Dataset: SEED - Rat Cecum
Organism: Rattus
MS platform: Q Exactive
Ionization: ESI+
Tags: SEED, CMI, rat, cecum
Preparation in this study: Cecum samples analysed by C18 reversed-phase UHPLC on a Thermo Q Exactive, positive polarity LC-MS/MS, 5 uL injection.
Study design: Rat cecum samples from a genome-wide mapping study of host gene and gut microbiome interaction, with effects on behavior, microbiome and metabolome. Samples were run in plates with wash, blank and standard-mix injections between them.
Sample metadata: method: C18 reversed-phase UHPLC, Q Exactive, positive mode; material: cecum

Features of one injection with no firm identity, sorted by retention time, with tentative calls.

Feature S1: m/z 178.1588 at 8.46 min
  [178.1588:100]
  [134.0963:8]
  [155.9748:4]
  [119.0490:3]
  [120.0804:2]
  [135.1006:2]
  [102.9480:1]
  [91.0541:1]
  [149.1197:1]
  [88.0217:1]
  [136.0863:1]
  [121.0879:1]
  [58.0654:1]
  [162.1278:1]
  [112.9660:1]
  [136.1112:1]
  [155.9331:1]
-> Tentative composition C12H20N+.
Peak formulas, by exact mass: m/z 58.0654 C3H8N+ loss of C9H12; m/z 91.0541 C7H7+ loss of C5H13N; m/z 120.0804 C8H10N+ loss of C4H10; m/z 134.0963 C9H12N+ loss of C3H8; m/z 136.1112 C9H14N+ loss of C3H6; m/z 149.1197 C10H15N+•; m/z 162.1278 C11H16N+ loss of CH4; m/z 178.1588 C12H20N+ (precursor)

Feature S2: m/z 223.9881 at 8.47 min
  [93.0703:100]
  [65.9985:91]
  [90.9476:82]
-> Likely inorganic or metal-containing ion. This scan alone may not settle the call.

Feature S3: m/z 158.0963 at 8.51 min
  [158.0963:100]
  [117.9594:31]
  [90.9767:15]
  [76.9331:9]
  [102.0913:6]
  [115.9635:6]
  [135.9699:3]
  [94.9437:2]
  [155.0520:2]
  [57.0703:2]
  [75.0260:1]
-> Likely inorganic or metal-containing ion.

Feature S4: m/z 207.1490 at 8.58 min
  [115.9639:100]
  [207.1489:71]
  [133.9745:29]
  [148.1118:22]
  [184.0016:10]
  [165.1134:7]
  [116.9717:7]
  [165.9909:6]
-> By mass alone: 165.1134 C8H13N4+, 148.1118 C10H14N+.

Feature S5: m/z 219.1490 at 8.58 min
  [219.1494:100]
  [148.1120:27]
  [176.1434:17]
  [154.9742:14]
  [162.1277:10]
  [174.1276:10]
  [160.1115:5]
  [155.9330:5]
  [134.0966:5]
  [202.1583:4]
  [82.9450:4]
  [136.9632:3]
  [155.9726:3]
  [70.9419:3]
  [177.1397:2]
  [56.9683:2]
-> Likely formula C13H18N2O ([M+H]+, ion C13H19N2O+).
Peak formulas, by exact mass: m/z 134.0966 C9H12N+ loss of C4H7NO; m/z 148.1120 C10H14N+ loss of C3H5NO; m/z 160.1115 C11H14N+ loss of C2H5NO; m/z 162.1277 C11H16N+ loss of C2H3NO; m/z 174.1276 C12H16N+ loss of CH3NO; m/z 176.1434 C12H18N+ loss of HNCO; m/z 219.1494 C13H19N2O+ (precursor)

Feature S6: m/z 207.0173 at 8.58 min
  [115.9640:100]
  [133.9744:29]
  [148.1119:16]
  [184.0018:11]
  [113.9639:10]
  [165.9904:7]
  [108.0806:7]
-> Likely inorganic or metal-containing ion.

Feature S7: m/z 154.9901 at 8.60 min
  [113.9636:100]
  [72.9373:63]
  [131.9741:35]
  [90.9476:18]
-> Likely inorganic or metal-containing ion.

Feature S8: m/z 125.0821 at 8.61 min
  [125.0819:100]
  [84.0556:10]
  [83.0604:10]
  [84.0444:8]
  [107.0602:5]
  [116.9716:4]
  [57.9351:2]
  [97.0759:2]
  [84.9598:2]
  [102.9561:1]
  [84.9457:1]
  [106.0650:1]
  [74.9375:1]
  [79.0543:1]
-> Tentative composition C5H9N4+.

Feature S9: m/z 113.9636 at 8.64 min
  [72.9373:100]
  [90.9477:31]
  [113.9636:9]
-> Probably not a sample metabolite as such: iron adduct ion, FeC2H4NO+.

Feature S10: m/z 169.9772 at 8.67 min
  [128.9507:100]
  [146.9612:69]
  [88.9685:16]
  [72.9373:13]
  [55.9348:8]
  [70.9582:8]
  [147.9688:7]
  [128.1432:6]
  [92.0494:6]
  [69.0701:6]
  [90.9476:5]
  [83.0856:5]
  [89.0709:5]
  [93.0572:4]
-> Likely inorganic or metal-containing ion.

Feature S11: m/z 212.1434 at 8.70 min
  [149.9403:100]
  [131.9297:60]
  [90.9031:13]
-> Likely inorganic or metal-containing ion.

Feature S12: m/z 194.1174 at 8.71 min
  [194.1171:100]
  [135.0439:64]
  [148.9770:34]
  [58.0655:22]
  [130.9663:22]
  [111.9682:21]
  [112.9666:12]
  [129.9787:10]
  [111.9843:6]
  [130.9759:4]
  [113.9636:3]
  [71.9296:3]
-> Likely formula C11H16NO2 ([M]+, ion C11H16NO2+).

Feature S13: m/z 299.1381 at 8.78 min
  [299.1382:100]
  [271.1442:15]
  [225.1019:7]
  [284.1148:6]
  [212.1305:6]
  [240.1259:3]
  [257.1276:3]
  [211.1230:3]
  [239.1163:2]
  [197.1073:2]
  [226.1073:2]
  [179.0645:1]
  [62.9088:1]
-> Tentative composition C17H19N2O3+. This scan alone may not settle the call.
Peak formulas, by exact mass: m/z 197.1073 C13H13N2+ loss of C4H6O3; m/z 211.1230 C14H15N2+ loss of C3H4O3; m/z 212.1305 C14H16N2+•; m/z 225.1019 C14H13N2O+ loss of C3H6O2; m/z 240.1259 C15H16N2O+•; m/z 257.1276 C15H17N2O2+ loss of C2H2O; m/z 271.1442 C16H19N2O2+ loss of CO; m/z 284.1148 C16H16N2O3+•; m/z 299.1382 C17H19N2O3+ (precursor)

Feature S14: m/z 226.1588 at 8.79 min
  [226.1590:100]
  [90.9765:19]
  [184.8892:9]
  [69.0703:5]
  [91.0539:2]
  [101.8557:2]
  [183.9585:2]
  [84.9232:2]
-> Tentative composition C16H20N+. This scan alone may not settle the call.

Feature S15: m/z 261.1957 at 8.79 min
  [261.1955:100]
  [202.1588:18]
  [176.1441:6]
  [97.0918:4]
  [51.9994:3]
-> Likely formula C16H24N2O ([M+H]+, ion C16H25N2O+).
Peak formulas, by exact mass: m/z 176.1441 C12H18N+ loss of C4H7NO; m/z 202.1588 C14H20N+ loss of C2H5NO; m/z 261.1955 C16H25N2O+ (precursor)

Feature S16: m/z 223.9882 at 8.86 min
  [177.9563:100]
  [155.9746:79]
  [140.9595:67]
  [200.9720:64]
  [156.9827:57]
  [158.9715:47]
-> Likely inorganic or metal-containing ion.

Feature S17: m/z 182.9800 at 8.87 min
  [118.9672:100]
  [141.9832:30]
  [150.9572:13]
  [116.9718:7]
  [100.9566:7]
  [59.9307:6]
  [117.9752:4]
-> Likely inorganic or metal-containing ion.

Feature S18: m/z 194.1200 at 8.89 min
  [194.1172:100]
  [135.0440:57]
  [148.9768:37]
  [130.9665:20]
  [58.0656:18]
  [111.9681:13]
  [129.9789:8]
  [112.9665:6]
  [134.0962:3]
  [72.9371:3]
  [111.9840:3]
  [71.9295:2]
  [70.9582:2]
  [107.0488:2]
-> Likely formula C11H15NO2 ([M+H]+, ion C11H16NO2+).

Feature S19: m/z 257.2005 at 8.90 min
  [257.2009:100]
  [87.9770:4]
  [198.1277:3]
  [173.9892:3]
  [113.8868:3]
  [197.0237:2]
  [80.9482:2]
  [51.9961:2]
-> Tentative composition C17H25N2+. Another ion of the same compound would help confirm this.
